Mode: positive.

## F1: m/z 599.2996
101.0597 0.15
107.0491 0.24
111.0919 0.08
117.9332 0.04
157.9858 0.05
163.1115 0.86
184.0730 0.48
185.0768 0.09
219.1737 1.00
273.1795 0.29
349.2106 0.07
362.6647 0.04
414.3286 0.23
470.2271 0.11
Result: Fragments with one fitting formula: 163.1115 C11H15O+, 111.0919 C6H11N2+, 107.0491 C7H7O+, 101.0597 C5H9O2+. tR 20.2 min.

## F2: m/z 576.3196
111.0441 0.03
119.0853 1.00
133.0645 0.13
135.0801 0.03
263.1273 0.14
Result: Fragments with one fitting formula: 119.0853 C9H11+. Formula candidates: C24H50NO14+ (91% of fragment height). tR 20.2 min.

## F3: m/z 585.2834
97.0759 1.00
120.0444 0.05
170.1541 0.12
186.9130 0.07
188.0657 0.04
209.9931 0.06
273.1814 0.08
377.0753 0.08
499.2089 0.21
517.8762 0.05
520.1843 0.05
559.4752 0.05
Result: Fragments with one fitting formula: 170.1541 C10H20NO+, 97.0759 C5H9N2+. tR 20.3 min.

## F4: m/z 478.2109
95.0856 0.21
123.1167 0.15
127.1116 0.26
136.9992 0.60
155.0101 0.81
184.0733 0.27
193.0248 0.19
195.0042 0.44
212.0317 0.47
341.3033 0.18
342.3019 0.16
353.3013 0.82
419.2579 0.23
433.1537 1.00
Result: Losses from the precursor: C2H7N to 433.1537. Fragments with one fitting formula: 127.1116 C8H15O+, 123.1167 C9H15+, 95.0856 C7H11+. tR 20.4 min.

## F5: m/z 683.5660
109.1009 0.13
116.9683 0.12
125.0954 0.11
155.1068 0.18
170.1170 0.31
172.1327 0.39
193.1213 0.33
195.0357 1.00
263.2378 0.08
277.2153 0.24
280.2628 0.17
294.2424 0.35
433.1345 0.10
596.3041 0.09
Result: Fragments with one fitting formula: 155.1068 C9H15O2+, 109.1009 C8H13+. tR 20.4 min.

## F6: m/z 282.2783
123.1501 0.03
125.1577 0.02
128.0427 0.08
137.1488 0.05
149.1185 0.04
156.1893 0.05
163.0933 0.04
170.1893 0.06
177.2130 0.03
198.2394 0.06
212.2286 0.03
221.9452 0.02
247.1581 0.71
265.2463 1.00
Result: Ion formula probably C18H36NO+. Some main peaks are unassigned, so the spectrum may be mixed. tR 20.5 min.

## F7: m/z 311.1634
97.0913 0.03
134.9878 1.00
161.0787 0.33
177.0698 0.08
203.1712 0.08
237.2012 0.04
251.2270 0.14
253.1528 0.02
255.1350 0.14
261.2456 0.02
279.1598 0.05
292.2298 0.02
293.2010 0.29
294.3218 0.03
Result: Ion formula C20H23O3+; adduct and structure open. A better scan would help confirm this. Some main peaks are unassigned, so the spectrum may be mixed. tR 20.5 min.

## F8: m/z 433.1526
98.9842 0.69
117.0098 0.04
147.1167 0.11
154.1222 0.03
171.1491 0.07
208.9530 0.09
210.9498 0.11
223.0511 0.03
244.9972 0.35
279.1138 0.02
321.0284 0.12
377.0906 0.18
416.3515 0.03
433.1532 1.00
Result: Losses from the precursor: C4H8 to 377.0906. Fragments with one fitting formula: 171.1491 C9H19N2O+, 147.1167 C11H15+. tR 20.6 min.

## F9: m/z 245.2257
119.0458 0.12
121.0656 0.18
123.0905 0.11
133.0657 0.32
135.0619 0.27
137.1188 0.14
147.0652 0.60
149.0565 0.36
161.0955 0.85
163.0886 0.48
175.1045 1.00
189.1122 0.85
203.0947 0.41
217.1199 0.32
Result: Ion formula C18H29+; adduct and structure open. A better scan would help confirm this. Some main peaks are unassigned, so the spectrum may be mixed. tR 20.6 min.

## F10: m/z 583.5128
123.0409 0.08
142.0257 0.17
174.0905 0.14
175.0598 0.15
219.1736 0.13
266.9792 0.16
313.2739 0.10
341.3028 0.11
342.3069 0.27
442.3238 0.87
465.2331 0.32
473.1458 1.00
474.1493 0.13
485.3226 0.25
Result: No confident match or formula. tR 20.9 min.

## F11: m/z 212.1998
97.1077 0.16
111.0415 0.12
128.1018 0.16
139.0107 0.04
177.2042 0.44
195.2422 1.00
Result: Ion formula probably C13H26NO+. Some main peaks are unassigned, so the spectrum may be mixed. tR 20.9 min.

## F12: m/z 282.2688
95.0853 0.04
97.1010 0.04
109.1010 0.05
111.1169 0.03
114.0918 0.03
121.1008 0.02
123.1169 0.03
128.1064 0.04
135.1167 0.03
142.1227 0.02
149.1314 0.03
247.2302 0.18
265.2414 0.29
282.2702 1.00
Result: Unassigned. tR 21.5 min.

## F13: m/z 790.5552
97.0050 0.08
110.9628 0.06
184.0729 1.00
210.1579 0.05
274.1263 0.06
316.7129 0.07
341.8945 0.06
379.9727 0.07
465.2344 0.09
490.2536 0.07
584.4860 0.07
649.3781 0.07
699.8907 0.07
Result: Ion formula probably C42H81NO10P+. Likely class: Glycerophospholipids. Confidence 0.82. tR 21.5 min.
Peak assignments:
- m/z 97.0050 CH6O3P+
- m/z 184.0729 C5H15NO4P+
- m/z 584.4860 C34H66NO6+

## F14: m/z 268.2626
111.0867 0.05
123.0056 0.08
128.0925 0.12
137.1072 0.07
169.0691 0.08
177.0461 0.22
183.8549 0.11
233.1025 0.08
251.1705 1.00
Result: Ion formula C17H34NO+; adduct and structure open. A better scan would help confirm this. Some main peaks are unassigned, so the spectrum may be mixed. tR 21.7 min.

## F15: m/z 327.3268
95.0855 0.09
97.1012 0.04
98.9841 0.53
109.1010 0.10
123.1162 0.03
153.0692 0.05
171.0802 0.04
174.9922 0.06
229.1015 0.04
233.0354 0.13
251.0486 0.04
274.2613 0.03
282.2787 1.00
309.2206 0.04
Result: Fragments with one fitting formula: 109.1010 C8H13+, 95.0855 C7H11+. tR 21.8 min.

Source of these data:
Sample origin: Mus musculus
Mass spectrometer: LTQ Orbitrap Velos
Material: brain cortex
Method: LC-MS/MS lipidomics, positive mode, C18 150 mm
Strain: C57BL/6J
Extract: MPLEx chloroform/methanol, lipid phase
Treatment: wild-type West Nile virus
Time: 1 days
Dataset: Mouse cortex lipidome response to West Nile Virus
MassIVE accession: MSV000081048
